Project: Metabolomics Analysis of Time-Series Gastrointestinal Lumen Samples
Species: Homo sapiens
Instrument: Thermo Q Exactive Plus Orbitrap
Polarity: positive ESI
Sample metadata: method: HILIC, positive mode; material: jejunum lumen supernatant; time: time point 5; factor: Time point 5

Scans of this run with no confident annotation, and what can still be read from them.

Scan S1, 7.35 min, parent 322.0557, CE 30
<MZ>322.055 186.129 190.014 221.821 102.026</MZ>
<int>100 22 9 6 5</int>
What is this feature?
Losses from the precursor: C5H8O4 to 190.014. Tentative composition C10H13KN5O5+. This ion alone may not settle the call.

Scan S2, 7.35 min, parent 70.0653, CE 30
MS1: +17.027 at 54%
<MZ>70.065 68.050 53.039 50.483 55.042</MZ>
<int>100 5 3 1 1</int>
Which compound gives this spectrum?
Losses from the precursor: NH3 to 53.039. Composition C4H8N+; not identified further.

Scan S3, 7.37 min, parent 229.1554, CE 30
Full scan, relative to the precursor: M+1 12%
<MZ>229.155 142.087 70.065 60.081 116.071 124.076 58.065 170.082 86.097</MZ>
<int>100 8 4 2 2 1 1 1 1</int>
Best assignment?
Fragment formulas: 142.087 C7H12NO2+, 116.071 C5H10NO2+, 70.065 C4H8N+, 60.081 C3H10N+. [M]+ of C11H21N2O3; best candidate, uncertain: Tmap, CC(C(=O)N1CCCC1C(=O)[O-])[N+](C)(C)C. Likely class: Carboxylic acids and derivatives. Estimated probability 0.70.
Structure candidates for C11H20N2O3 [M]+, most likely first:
Tmap, CC(C(=O)N1CCCC1C(=O)[O-])[N+](C)(C)C 0.70
other 0.30
